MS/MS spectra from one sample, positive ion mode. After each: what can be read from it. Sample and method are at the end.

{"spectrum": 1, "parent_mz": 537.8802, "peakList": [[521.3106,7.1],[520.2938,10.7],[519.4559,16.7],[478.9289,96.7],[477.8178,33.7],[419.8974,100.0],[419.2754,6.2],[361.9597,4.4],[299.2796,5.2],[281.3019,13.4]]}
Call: Likely inorganic or metal-containing ion. Confidence 0.80. Retention time: 24.1 min.

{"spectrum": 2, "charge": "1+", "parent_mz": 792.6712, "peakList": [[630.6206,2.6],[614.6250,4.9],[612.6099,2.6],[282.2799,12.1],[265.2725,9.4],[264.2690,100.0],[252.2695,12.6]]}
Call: Likely the lipid HexCer 42:2;O2 (C48H91NO8, [M+H-H2O]+). Confidence 0.82. Retention time: 23.5 min.
Peak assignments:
- 614.6250: C42H80NO+ loss of C6H10O6
- 282.2799: C18H36NO+
- 264.2690: C18H34N+
- 252.2695: C17H34N+

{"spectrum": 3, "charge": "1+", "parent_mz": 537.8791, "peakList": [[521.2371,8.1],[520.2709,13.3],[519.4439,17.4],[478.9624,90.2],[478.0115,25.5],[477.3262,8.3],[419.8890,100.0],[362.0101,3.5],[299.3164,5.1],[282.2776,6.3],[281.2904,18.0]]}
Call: Likely inorganic or metal-containing ion. A better scan would help confirm this. Confidence 0.78. Retention time: 23.1 min.

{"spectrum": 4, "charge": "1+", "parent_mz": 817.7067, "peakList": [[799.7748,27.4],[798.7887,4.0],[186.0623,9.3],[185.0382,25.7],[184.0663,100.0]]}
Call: Best ion formula, uncertain: C47H96N2O6P+. What was isolated is the M+2 isotope of that ion. Retention time: 24.2 min.

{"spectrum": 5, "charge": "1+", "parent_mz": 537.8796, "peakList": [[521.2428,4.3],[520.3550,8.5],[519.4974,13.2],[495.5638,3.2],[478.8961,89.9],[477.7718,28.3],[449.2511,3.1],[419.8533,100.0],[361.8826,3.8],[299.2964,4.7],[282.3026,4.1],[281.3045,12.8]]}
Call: Likely inorganic or metal-containing ion. Confidence 0.65. Retention time: 23.7 min.

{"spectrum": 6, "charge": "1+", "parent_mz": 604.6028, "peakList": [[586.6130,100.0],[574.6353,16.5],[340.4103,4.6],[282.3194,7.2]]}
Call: Composition C40H78NO2+; not identified further. A better scan would help confirm this. Much of the strong signal is not assigned to this ion. Retention time: 24.5 min.

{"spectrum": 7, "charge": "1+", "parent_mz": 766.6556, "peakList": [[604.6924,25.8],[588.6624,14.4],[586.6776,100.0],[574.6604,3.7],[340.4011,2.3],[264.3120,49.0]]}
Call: Composition C46H88NO7+; not identified further. A better scan would help confirm this. Much of the strong signal is not assigned to this ion. Retention time: 23.6 min.

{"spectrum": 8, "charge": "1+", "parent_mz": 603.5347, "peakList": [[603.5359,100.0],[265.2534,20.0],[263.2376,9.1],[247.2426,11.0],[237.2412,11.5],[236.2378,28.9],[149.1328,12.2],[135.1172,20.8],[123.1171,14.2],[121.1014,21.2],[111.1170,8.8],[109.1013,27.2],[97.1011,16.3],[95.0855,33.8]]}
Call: Ion C39H71O4+, likely [M+H-H2O]+ of C39H72O5; structure open. Class: Glycerolipids. Confidence 0.87. Retention time: 23.5 min.
Peak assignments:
- 603.5359: C39H71O4+ (precursor)
- 265.2534: C18H33O+
- 263.2376: C18H31O+
- 247.2426: C18H31+
- 149.1328: C11H17+
- 135.1172: C10H15+
- 123.1171: C9H15+
- 121.1014: C9H13+
- 111.1170: C8H15+
- 109.1013: C8H13+
- 97.1011: C7H13+
- 95.0855: C7H11+

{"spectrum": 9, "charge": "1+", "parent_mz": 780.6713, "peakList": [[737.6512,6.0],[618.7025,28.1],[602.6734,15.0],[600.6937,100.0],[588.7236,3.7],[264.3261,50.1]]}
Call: Composition C47H90NO7+; not identified further. A better scan would help confirm this. Much of the strong signal is not assigned to this ion. Retention time: 24.0 min.

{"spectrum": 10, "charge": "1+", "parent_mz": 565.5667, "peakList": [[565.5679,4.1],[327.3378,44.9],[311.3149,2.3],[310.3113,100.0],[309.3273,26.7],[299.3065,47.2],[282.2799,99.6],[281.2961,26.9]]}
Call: [M+H]+ of C36H72N2O2; probably N-[2-(hexadecanoylamino)ethyl]octadecanamide, CCCCCCCCCCCCCCCCCC(=O)NCCNC(=O)CCCCCCCCCCCCCCC or a near isomer. Class: Fatty Acyls. Confidence 0.73. Retention time: 22.8 min.
Peak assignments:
- 565.5679: C36H73N2O2+ (precursor)
- 327.3378: C20H43N2O+
- 310.3113: C20H40NO+
- 309.3273: C20H41N2+
- 299.3065: C18H39N2O+
- 282.2799: C18H36NO+
- 281.2961: C18H37N2+
Structure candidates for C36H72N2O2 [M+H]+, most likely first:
- N-[2-(hexadecanoylamino)ethyl]octadecanamide, CCCCCCCCCCCCCCCCCC(=O)NCCNC(=O)CCCCCCCCCCCCCCC (0.73)
- none of these (0.27)

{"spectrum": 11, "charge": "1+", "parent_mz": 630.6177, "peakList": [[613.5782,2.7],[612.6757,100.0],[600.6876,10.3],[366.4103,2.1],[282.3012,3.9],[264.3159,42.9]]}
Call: Composition C42H80NO2+; not identified further. A better scan would help confirm this. Much of the strong signal is not assigned to this ion. Retention time: 23.5 min.

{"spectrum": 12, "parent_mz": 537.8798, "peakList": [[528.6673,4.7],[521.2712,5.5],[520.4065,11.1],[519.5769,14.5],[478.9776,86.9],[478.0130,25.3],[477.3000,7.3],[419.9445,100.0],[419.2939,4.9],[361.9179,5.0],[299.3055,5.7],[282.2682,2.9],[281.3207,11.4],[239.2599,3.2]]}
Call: Likely inorganic or metal-containing ion. A better scan would help confirm this. Confidence 0.78. Retention time: 23.8 min.

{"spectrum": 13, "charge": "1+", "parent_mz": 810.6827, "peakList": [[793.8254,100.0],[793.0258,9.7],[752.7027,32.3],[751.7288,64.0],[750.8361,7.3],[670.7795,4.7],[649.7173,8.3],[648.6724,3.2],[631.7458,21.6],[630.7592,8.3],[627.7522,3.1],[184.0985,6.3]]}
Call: Composition C48H92NO8+; not identified further. A better scan would help confirm this. Much of the strong signal is not assigned to this ion. Retention time: 23.5 min.

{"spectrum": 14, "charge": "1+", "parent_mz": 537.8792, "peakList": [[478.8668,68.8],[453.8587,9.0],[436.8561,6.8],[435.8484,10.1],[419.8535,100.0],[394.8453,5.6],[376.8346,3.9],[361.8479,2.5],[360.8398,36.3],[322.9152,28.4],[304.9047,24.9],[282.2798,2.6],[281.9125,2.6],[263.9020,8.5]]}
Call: Likely inorganic or metal-containing ion. Confidence 0.80. Retention time: 24.3 min.

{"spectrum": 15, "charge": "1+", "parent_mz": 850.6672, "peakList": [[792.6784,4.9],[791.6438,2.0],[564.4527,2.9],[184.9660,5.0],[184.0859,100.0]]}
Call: Best ion formula, uncertain: C50H93NO7P+. A better scan would help confirm this. Confidence 0.78. Retention time: 22.9 min.

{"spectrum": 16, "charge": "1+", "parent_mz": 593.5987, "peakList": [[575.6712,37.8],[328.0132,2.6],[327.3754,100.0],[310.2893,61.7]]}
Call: Best ion formula, uncertain: C38H77N2O2+. A better scan would help confirm this. Retention time: 23.9 min.

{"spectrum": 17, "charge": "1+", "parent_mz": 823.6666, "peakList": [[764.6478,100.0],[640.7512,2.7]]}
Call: Composition C46H93N2NaO6P+; not identified further. A better scan would help confirm this. Retention time: 23.9 min.

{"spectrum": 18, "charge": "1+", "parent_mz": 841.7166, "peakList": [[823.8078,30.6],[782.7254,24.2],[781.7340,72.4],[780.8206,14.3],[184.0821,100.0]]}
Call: Best ion formula, uncertain: C49H98N2O6P+. A better scan would help confirm this. Retention time: 24.3 min.

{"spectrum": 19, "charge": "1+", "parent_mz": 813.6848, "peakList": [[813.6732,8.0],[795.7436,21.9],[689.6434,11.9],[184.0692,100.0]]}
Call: Composition C47H94N2O6P+; not identified further. Retention time: 23.0 min.

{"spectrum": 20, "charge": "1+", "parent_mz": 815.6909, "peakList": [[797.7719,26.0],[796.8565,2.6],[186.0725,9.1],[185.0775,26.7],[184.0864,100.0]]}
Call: A weak lead: SM 42:2;O2, C47H93N2O6P, [M+H]+. What was isolated is the M+2 isotope of that ion. Confidence 0.53. Retention time: 23.4 min.

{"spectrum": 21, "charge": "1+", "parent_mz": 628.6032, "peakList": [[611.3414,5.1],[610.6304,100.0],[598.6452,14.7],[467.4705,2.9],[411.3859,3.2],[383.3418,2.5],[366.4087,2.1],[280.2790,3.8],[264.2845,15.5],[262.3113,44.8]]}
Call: Likely inorganic or metal-containing ion. Confidence 0.80. Retention time: 23.6 min.

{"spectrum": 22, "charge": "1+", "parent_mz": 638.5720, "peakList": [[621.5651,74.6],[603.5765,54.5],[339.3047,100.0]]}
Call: Best ion formula, uncertain: C39H76NO5+. A better scan would help confirm this. Retention time: 23.4 min.

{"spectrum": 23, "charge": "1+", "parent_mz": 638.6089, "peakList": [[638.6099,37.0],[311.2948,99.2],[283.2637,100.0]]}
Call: Best ion formula, uncertain: C40H80NO4+. Confidence 0.85. Retention time: 23.8 min.
Peak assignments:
- 638.6099: C40H80NO4+ (precursor)
- 311.2948: C20H39O2+
- 283.2637: C18H35O2+

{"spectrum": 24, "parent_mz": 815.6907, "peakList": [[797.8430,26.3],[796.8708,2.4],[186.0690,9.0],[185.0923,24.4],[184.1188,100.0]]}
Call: Best ion formula, uncertain: C47H94N2O6P+. What was isolated is the M+2 isotope of that ion. Retention time: 23.1 min.

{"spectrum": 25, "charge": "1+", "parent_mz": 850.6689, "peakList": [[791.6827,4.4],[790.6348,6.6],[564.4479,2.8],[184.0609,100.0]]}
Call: A weak lead: PC 42:3, C50H94NO8P, [M+H-H2O]+. Confidence 0.53. Retention time: 23.0 min.
Peak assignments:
- 184.0609: C8H10NO4+

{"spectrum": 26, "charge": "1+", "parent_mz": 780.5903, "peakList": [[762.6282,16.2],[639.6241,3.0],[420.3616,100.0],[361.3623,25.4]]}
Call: Best ion formula, uncertain: C45H83NO7P+. Retention time: 23.1 min.

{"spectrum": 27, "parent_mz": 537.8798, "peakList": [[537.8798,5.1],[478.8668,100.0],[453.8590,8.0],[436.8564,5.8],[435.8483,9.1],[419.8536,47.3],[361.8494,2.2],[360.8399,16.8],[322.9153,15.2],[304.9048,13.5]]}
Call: Likely inorganic or metal-containing ion. Confidence 0.80. Retention time: 23.8 min.

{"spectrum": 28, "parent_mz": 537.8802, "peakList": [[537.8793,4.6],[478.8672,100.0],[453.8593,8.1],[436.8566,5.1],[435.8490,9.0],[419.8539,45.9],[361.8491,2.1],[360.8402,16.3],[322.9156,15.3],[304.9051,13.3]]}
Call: Likely inorganic or metal-containing ion. Confidence 0.80. Retention time: 24.1 min.

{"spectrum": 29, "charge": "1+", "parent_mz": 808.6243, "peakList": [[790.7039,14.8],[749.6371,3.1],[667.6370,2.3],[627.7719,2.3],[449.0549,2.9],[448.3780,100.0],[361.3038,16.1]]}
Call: Composition C47H87NO7P+; not identified further. Class: Glycerophospholipids. A better scan would help confirm this. Confidence 0.97. Retention time: 24.1 min.
Peak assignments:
- 448.3780: C28H50NO3+

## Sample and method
Organism or sample type: Homo sapiens
Instrument: LTQ Velos ETD
Sample: method: LC-MS/MS lipidomics positive mode; material: blood plasma; clinical group: reference population, no known metabolic disease
Data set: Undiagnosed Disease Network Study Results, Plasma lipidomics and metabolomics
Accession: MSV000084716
